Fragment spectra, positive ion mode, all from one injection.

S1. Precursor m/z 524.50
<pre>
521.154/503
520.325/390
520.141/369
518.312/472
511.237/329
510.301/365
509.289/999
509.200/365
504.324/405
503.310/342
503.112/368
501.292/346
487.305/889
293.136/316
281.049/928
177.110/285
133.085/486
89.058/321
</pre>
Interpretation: Likely siloxane background ion. A better scan would help confirm this. (p = 0.93). Retention time: 9.3 min.

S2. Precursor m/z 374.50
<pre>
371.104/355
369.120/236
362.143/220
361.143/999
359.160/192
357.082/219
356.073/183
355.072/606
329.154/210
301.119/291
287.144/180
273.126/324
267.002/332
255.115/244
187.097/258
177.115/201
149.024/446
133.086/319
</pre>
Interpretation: Likely siloxane background ion. A better scan would help confirm this. (p = 0.93). Retention time: 9.3 min.

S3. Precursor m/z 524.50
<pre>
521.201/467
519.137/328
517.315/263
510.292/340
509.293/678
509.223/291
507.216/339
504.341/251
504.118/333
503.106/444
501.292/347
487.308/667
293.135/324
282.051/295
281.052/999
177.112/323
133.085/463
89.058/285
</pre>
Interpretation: Likely siloxane background ion. A better scan would help confirm this. (p = 0.93). Retention time: 9.3 min.

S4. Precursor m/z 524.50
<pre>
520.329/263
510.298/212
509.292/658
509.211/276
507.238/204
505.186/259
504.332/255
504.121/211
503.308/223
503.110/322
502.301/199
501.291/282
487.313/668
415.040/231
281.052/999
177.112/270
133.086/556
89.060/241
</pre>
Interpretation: Likely siloxane background ion. A better scan would help confirm this. (p = 0.93). Retention time: 9.3 min.

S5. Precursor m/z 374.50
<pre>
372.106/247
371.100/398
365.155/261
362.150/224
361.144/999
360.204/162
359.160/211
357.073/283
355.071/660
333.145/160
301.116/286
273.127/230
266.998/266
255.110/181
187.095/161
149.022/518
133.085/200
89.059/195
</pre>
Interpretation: Likely siloxane background ion. A better scan would help confirm this. (p = 0.93). Retention time: 9.3 min.

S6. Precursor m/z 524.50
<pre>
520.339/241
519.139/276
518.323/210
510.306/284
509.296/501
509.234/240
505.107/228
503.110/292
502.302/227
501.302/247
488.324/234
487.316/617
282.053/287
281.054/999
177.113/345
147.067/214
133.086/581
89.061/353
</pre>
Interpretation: Likely siloxane background ion. A better scan would help confirm this. (p = 0.93). Retention time: 9.3 min.

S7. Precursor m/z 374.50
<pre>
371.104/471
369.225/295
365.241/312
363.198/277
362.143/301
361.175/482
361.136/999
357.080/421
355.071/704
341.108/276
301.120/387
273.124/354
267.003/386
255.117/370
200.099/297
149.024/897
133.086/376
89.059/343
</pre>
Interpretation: Likely siloxane background ion. A better scan would help confirm this. (p = 0.93). Retention time: 9.3 min.

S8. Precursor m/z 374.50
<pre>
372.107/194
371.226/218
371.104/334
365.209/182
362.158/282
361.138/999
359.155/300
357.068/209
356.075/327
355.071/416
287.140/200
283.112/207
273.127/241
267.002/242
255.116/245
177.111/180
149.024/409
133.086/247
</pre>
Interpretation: Likely siloxane background ion. A better scan would help confirm this. (p = 0.93). Retention time: 9.3 min.

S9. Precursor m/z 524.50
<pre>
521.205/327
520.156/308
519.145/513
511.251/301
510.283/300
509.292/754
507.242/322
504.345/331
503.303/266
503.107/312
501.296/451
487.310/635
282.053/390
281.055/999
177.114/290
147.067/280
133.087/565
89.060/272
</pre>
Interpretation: Likely siloxane background ion. A better scan would help confirm this. (p = 0.93). Retention time: 9.3 min.

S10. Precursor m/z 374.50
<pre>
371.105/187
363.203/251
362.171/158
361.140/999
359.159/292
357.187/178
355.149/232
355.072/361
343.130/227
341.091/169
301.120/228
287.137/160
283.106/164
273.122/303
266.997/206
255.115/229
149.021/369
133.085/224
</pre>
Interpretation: Likely siloxane background ion. A better scan would help confirm this. (p = 0.93). Retention time: 9.4 min.

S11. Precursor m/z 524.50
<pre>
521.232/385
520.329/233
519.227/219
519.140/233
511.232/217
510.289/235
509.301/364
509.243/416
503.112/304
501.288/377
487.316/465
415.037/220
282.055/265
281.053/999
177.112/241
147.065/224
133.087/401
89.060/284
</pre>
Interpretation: Likely siloxane background ion. A better scan would help confirm this. (p = 0.93). Retention time: 9.4 min.

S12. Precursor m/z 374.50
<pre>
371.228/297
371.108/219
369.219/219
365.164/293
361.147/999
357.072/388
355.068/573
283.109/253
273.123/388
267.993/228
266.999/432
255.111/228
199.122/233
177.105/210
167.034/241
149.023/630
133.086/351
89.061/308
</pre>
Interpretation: Likely siloxane background ion. A better scan would help confirm this. (p = 0.93). Retention time: 9.4 min.

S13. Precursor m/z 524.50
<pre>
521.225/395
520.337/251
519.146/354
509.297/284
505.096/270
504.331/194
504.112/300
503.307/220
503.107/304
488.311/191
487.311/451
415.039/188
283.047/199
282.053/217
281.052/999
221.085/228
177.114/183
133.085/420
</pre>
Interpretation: Likely siloxane background ion. A better scan would help confirm this. (p = 0.93). Retention time: 9.4 min.

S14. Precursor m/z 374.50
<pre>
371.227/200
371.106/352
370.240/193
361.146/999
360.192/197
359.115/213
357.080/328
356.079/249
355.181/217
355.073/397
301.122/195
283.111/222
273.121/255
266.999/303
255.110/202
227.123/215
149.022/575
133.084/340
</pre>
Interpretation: Likely siloxane background ion. A better scan would help confirm this. (p = 0.93). Retention time: 9.4 min.

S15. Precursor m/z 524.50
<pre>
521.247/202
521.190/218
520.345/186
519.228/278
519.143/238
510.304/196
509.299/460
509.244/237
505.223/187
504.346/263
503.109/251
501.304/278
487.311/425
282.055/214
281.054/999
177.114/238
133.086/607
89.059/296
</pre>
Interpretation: Likely siloxane background ion. A better scan would help confirm this. (p = 0.93). Retention time: 9.4 min.

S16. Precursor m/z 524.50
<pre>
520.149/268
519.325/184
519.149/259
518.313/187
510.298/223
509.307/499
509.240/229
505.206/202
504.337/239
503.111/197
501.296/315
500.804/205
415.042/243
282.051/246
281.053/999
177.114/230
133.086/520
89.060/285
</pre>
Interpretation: Likely siloxane background ion. A better scan would help confirm this. (p = 0.93). Retention time: 9.4 min.

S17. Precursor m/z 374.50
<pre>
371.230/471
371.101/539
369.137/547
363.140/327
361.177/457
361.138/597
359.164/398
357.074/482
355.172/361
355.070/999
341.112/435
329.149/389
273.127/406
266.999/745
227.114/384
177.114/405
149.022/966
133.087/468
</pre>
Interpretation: Likely siloxane background ion. A better scan would help confirm this. (p = 0.93). Retention time: 9.4 min.

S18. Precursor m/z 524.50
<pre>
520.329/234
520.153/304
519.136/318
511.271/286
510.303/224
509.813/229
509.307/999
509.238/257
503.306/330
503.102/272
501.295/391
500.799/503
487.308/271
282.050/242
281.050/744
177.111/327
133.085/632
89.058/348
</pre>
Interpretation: Likely siloxane background ion. A better scan would help confirm this. (p = 0.93). Retention time: 9.4 min.

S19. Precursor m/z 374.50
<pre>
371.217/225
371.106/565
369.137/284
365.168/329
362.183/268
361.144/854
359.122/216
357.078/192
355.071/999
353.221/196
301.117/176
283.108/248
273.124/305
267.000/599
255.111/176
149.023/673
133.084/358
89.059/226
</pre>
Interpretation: Likely siloxane background ion. A better scan would help confirm this. (p = 0.93). Retention time: 9.4 min.

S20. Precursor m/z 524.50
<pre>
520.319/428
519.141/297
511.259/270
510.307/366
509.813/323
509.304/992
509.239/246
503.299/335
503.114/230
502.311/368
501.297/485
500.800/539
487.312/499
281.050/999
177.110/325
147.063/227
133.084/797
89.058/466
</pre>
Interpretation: Likely siloxane background ion. A better scan would help confirm this. (p = 0.93). Retention time: 9.4 min.

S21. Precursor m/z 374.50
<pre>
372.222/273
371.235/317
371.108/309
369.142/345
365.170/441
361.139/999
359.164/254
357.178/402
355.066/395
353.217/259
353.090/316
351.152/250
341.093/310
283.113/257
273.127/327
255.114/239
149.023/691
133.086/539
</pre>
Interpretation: Likely siloxane background ion. A better scan would help confirm this. (p = 0.93). Retention time: 9.4 min.

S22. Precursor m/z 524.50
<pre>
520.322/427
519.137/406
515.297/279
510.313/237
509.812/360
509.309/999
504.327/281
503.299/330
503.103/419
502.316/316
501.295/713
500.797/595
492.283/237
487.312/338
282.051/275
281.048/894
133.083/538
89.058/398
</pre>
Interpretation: Likely siloxane background ion. A better scan would help confirm this. (p = 0.93). Retention time: 9.4 min.

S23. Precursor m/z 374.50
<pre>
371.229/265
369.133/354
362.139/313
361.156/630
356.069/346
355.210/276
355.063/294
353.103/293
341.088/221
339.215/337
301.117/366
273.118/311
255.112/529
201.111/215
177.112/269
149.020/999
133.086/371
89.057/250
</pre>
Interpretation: Likely siloxane background ion. A better scan would help confirm this. (p = 0.93). Retention time: 9.4 min.

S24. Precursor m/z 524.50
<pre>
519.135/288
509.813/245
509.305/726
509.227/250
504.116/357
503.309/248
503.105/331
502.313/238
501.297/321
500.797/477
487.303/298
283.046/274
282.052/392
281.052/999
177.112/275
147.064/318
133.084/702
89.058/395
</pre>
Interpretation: Likely siloxane background ion. A better scan would help confirm this. (p = 0.93). Retention time: 9.4 min.

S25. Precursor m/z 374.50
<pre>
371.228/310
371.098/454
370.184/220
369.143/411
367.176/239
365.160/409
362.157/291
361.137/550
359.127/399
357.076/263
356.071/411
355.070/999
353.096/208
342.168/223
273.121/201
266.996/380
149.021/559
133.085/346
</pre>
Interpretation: Likely siloxane background ion. A better scan would help confirm this. (p = 0.93). Retention time: 9.4 min.

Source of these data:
Organism or sample type: Homo sapiens
MS platform: TripleTOF 5600+
Sample: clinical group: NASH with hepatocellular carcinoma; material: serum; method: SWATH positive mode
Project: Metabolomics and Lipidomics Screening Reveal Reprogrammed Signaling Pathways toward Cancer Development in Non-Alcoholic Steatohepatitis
